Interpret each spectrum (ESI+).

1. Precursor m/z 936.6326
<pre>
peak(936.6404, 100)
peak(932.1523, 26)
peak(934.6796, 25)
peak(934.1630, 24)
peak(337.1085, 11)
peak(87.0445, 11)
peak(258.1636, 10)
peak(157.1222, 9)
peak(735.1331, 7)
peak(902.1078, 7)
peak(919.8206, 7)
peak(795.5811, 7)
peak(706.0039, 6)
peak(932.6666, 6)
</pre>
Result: Small ions: 157.1222 C9H17O2+, 87.0445 C4H7O2+. Eluted at 10.4 min.

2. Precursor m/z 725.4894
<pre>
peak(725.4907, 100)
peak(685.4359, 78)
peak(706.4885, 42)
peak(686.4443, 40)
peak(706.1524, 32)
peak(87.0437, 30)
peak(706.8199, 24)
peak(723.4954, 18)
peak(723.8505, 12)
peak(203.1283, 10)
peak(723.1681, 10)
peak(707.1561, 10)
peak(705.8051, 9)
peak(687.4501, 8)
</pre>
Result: Small ions: 87.0437 C4H7O2+. Eluted at 10.6 min.

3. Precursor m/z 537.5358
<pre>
peak(282.2801, 100) <C18H36NO+>
peak(537.5373, 40) <C34H69N2O2+ precursor>
peak(299.3070, 21)
peak(281.2957, 20) <C18H37N2+>
peak(283.2838, 18)
peak(300.3079, 3)
</pre>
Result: [M+H]+ of C34H68N2O2; a weak lead is N-[2-(hexadecanoylamino)ethyl]hexadecanamide, CCCCCCCCCCCCCCCC(=O)NCCNC(=O)CCCCCCCCCCCCCCC or something close to it. (p = 0.68). Eluted at 10.4 min.
Chance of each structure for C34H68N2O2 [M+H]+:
  N-[2-(hexadecanoylamino)ethyl]hexadecanamide, CCCCCCCCCCCCCCCC(=O)NCCNC(=O)CCCCCCCCCCCCCCC (0.68)
  other (0.32)

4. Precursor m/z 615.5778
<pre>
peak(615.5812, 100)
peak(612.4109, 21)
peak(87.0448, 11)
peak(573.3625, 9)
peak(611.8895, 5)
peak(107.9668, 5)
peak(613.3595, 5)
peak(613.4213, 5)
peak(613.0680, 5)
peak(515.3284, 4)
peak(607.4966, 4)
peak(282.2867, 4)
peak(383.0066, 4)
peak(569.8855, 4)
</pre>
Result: Best ion formula, uncertain: C38H76N2NaO2+. Another ion of the same compound would help confirm this. Eluted at 10.8 min.

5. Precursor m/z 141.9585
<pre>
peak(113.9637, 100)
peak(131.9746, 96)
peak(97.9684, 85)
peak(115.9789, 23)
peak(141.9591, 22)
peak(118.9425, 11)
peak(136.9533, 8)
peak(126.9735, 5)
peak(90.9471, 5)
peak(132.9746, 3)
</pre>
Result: Likely inorganic or metal-containing ion. (p = 0.80). Eluted at 11.1 min.

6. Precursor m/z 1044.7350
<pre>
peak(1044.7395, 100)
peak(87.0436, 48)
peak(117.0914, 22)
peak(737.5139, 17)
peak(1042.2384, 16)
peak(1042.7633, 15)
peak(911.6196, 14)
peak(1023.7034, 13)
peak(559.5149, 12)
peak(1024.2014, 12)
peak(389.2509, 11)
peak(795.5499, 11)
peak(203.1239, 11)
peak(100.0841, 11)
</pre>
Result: Small ions: 117.0914 C6H13O2+, 87.0436 C4H7O2+. Eluted at 10.5 min.

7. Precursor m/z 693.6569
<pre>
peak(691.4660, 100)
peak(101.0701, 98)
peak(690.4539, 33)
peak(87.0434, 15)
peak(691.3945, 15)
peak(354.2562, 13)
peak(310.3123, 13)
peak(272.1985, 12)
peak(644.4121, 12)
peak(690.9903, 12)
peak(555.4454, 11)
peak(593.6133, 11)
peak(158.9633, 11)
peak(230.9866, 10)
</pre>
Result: Small ions: 101.0701 C4H9N2O+, 87.0434 C4H7O2+. Eluted at 10.9 min.

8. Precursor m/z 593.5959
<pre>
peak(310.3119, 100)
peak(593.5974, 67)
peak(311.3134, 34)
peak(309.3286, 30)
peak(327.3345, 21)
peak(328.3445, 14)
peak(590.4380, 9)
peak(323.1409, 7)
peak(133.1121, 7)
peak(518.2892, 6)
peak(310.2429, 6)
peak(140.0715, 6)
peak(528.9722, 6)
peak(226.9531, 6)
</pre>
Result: Composition C38H77N2O2+; not identified further. This scan alone may not settle the call. Eluted at 10.8 min.

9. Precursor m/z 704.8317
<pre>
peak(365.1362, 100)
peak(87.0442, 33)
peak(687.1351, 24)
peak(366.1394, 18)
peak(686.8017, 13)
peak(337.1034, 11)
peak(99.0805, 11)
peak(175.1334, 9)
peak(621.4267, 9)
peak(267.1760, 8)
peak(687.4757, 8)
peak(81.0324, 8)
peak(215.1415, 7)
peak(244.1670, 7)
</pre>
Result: Small ions: 99.0805 C6H11O+, 87.0442 C4H7O2+. Eluted at 10.4 min.

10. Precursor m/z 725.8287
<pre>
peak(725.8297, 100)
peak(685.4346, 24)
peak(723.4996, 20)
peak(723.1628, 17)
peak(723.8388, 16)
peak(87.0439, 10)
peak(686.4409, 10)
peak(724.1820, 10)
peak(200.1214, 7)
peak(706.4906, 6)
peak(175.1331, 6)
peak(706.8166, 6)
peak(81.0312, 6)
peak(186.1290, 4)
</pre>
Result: Small ions: 87.0439 C4H7O2+. Eluted at 10.7 min.

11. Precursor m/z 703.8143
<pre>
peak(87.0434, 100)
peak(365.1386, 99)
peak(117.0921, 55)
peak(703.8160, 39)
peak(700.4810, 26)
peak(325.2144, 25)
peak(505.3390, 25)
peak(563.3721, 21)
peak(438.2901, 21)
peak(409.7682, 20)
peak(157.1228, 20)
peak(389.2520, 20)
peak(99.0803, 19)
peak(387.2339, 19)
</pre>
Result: Small ions: 157.1228 C9H17O2+, 87.0434 C4H7O2+. Eluted at 10.5 min.

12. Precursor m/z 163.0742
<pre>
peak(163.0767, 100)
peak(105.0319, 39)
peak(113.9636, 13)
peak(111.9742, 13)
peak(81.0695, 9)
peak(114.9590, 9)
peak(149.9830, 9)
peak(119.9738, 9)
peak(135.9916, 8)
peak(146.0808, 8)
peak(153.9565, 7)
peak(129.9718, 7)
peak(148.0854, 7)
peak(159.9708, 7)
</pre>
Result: Small ions: 81.0695 C6H9+. Eluted at 11.3 min.

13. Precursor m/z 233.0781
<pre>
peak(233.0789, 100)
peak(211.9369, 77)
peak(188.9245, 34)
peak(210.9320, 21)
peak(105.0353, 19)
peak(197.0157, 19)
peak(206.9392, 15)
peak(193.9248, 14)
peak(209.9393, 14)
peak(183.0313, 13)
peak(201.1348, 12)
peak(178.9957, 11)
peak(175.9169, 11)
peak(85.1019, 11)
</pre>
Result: Composition C11H14NaO4+; not identified further. Another ion of the same compound would help confirm this. Much of the strong signal is not assigned to this ion. Eluted at 11.3 min.

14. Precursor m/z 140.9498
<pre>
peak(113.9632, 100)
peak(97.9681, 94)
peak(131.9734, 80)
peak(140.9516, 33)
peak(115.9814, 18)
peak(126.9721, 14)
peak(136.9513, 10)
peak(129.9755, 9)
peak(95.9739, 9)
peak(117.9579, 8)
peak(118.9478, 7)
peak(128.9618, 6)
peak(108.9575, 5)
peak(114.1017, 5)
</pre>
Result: Likely inorganic or metal-containing ion. (p = 0.80). Eluted at 11.2 min.

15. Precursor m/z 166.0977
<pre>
peak(166.0979, 100) <C8H12N3O+ precursor>
peak(124.0866, 88) <C6H10N3+>
peak(125.0899, 11)
peak(148.0879, 4)
</pre>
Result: C8H12N3O+; most likely C8H11N3O as [M+H]+. No structure assigned. This scan alone may not settle the call. (p = 0.88). Eluted at 11.0 min.

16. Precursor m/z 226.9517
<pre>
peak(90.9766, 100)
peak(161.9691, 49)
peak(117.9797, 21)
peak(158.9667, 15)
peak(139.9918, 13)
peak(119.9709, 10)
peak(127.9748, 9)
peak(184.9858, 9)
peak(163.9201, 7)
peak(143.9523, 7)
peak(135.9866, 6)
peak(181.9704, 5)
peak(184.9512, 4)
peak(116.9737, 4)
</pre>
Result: Likely inorganic or metal-containing ion. (p = 0.80). Eluted at 11.1 min.

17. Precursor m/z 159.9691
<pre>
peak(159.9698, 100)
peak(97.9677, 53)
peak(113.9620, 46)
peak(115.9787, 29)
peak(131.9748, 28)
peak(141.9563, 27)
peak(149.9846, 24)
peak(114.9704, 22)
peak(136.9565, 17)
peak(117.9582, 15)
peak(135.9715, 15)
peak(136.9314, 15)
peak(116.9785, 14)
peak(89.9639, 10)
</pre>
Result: Likely inorganic or metal-containing ion. (p = 0.80). Eluted at 11.1 min.

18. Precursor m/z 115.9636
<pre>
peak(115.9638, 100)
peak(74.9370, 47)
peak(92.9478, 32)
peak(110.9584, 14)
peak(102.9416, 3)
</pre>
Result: Likely inorganic or metal-containing ion. (p = 0.80). Eluted at 11.1 min.

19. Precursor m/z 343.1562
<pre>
peak(163.0753, 100) <C10H11O2+>
peak(105.0332, 47) <C7H5O+>
peak(149.0636, 12) <C9H8FN+•>
peak(296.8698, 9)
peak(293.3523, 8)
peak(251.8941, 7)
peak(265.8773, 7)
peak(247.8879, 7)
peak(306.9058, 7)
peak(318.8940, 7)
peak(254.8577, 7)
peak(163.1423, 6)
peak(274.0914, 6)
peak(164.0808, 6)
</pre>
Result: Best ion formula, uncertain: C18H20FN4O2+. (p = 0.57). Eluted at 11.3 min.

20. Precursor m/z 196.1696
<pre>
peak(196.1694, 100) <C12H22NO+ precursor>
peak(155.1434, 18) <C10H19O+>
peak(99.0804, 11) <C6H11O+>
peak(85.0652, 6) <C5H9O+>
peak(137.1354, 5)
peak(154.1555, 4)
peak(95.0883, 3)
peak(190.9265, 2)
peak(97.1022, 2)
peak(83.0820, 2)
peak(81.0726, 2)
peak(135.0382, 1)
peak(93.0685, 1)
peak(127.9738, 1)
</pre>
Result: Composition C12H22NO+; not identified further. This scan alone may not settle the call. (p = 0.96). Eluted at 11.1 min.

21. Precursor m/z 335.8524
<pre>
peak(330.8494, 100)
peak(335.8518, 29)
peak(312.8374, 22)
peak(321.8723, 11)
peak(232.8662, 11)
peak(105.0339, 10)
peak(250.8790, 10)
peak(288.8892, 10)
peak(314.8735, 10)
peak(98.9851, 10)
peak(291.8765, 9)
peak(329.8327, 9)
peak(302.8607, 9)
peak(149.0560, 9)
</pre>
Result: Likely inorganic or metal-containing ion. (p = 0.65). Eluted at 11.3 min.

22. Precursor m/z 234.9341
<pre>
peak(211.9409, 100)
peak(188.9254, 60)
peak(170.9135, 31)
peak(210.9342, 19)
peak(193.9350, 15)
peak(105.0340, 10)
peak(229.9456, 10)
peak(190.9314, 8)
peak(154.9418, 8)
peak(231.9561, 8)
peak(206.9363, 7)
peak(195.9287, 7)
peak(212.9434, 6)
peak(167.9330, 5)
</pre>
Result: Likely inorganic or metal-containing ion. (p = 0.65). Eluted at 11.2 min.

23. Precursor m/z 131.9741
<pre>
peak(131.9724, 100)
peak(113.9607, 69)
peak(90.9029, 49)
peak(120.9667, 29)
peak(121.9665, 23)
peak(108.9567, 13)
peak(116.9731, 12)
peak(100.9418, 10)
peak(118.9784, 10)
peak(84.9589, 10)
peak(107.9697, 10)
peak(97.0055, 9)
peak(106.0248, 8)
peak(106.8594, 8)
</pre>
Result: Likely inorganic or metal-containing ion. (p = 0.80). Eluted at 11.1 min.

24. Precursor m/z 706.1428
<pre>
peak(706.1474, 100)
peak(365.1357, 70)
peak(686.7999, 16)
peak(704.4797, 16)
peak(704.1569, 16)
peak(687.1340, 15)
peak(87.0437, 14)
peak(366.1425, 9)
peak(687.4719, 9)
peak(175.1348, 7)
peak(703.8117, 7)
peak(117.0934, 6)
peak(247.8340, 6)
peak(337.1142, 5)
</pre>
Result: Small ions: 87.0437 C4H7O2+. Tentative formulas, best first: C31H32NO16S+ (40% of fragment height). Eluted at 10.4 min.

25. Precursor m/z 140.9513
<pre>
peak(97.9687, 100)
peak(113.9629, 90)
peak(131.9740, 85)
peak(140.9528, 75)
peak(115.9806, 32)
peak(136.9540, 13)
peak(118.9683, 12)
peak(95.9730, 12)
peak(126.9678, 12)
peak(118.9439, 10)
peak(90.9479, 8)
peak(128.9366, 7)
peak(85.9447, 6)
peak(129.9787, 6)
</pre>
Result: Likely inorganic or metal-containing ion. (p = 0.80). Eluted at 11.2 min.

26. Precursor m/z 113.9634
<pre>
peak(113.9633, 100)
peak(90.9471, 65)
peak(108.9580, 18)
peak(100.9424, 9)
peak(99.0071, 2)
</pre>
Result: Likely inorganic or metal-containing ion. (p = 0.80). Eluted at 11.1 min.

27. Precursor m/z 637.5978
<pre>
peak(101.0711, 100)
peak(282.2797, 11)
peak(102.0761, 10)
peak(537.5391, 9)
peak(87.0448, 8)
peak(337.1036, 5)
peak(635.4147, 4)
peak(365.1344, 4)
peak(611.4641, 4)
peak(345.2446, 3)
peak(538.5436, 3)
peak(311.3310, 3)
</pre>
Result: Likely inorganic or metal-containing ion. This scan alone may not settle the call. (p = 0.72). Eluted at 10.5 min.

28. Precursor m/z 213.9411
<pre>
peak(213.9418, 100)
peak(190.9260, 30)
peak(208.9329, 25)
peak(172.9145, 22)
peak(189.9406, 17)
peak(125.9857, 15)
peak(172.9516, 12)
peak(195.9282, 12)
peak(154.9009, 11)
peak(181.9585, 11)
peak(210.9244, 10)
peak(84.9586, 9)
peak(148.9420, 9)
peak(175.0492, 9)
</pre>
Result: Likely inorganic or metal-containing ion. (p = 0.65). Eluted at 11.1 min.

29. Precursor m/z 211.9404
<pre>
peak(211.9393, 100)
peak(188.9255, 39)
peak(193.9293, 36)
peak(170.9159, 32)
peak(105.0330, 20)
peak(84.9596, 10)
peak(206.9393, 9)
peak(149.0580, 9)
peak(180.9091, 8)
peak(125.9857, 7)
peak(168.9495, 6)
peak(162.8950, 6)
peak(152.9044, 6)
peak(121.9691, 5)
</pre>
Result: Likely inorganic or metal-containing ion. (p = 0.65). Eluted at 11.1 min.

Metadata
Source: Homo sapiens
Mass spectrometer: maXis
Material: feces
Project: Danone fermentation study
